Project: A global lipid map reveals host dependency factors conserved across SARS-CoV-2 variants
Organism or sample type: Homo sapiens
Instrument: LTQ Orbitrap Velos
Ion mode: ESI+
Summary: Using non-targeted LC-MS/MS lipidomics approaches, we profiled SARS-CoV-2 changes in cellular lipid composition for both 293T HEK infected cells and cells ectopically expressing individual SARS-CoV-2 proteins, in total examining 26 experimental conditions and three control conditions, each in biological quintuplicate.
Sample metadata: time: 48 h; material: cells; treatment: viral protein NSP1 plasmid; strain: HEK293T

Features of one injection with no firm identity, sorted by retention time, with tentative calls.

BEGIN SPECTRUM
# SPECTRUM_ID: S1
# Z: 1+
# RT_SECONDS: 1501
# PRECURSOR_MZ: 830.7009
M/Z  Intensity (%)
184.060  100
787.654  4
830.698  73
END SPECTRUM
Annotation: Ion formula probably C48H97NO7P+. A better scan would help confirm this.

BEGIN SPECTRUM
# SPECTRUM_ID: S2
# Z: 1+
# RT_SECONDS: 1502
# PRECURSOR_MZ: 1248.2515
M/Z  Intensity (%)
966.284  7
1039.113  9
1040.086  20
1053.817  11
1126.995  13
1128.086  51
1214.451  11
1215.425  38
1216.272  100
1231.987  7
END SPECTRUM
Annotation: Ion formula C80H163N2O6+; adduct and structure open. Another ion of the same compound would help confirm this. Some main peaks are unassigned, so the spectrum may be mixed.

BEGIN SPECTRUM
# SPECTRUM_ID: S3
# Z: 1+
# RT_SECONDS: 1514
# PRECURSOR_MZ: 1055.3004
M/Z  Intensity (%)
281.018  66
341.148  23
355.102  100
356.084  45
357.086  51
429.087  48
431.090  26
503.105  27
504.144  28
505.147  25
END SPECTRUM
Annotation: Likely siloxane background ion. A better scan would help confirm this. Estimated probability 0.93.

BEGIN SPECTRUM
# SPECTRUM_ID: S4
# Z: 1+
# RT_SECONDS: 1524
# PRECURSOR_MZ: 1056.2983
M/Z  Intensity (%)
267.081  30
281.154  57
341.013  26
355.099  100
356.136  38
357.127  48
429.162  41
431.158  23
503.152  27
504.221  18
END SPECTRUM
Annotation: Likely siloxane background ion. A better scan would help confirm this. Estimated probability 0.93.

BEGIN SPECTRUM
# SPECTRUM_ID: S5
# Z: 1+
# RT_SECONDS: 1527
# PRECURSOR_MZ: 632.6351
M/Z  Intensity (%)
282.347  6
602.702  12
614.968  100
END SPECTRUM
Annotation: Ion formula C42H82NO2+; adduct and structure open. A better scan would help confirm this. Some main peaks are unassigned, so the spectrum may be mixed.

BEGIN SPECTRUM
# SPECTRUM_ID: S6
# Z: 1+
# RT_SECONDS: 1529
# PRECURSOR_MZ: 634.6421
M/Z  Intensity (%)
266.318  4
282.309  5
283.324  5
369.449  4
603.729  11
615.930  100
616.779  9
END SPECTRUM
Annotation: Ion formula probably C42H82NO2+. What was isolated is the M+2 isotope of that ion.

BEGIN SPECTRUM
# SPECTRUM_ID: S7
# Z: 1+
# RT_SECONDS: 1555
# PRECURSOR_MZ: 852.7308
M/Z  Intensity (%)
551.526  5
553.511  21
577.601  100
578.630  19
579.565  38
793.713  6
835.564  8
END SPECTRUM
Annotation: Ion formula C51H98NO8+; adduct and structure open. A better scan would help confirm this.

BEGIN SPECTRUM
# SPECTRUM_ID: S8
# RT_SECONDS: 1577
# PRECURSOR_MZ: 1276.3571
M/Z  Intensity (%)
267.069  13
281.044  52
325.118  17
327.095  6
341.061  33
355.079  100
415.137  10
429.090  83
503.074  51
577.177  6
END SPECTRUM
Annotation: Likely siloxane background ion. A better scan would help confirm this. Estimated probability 0.93.

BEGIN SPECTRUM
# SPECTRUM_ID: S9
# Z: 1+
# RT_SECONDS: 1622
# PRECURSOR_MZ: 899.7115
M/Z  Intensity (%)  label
351.254  20  C21H35O4+
549.512  13
571.532  100  C35H71O5+
595.518  4
617.514  42
621.522  5  C40H70NaO3+
643.535  62
645.550  54
649.578  4  C41H77O5+
671.559  56  C41H76NaO5+
END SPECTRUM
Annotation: Ion formula probably C57H96NaO6+.

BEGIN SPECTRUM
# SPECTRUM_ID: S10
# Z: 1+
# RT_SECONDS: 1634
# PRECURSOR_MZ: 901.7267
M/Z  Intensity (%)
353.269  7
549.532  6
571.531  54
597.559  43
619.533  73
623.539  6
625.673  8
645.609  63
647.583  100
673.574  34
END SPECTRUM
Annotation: Ion formula probably C57H98NaO6+. Another ion of the same compound would help confirm this.

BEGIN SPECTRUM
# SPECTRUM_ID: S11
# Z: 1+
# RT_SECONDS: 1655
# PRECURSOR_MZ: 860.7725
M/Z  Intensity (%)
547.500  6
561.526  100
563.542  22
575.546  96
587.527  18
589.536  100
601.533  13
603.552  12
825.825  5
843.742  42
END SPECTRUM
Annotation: Ion formula probably C54H102NO6+.

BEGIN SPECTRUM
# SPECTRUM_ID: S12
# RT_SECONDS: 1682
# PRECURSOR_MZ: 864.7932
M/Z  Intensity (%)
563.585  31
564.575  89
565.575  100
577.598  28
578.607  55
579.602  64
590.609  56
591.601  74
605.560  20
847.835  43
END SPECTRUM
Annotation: Ion formula probably C54H104NO6+. What was isolated is the M+2 isotope of that ion.

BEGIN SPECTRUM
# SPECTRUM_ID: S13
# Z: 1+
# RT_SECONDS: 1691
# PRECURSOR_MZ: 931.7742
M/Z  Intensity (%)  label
601.621  14
605.626  7  C41H81O2+
621.574  5
625.628  8
627.643  48
647.626  100
649.611  62  C40H82NaO4+
675.626  37  C42H84NaO4+
END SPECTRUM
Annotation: Ion formula C59H104NaO6+; adduct and structure open. Class: Glycerolipids. A better scan would help confirm this. Estimated probability 0.95.

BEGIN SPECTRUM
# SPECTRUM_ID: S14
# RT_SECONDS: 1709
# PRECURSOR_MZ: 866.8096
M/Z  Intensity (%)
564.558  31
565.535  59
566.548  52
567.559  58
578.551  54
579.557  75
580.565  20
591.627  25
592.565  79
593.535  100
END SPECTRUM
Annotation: Ion formula probably C54H106NO6+. What was isolated is the M+2 isotope of that ion.

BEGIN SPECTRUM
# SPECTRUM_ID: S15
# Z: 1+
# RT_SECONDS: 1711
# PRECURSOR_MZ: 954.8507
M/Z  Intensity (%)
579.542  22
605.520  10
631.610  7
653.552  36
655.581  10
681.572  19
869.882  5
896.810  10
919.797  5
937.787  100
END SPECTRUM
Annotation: Ion formula C61H112NO6+; adduct and structure open. Some main peaks are unassigned, so the spectrum may be mixed.
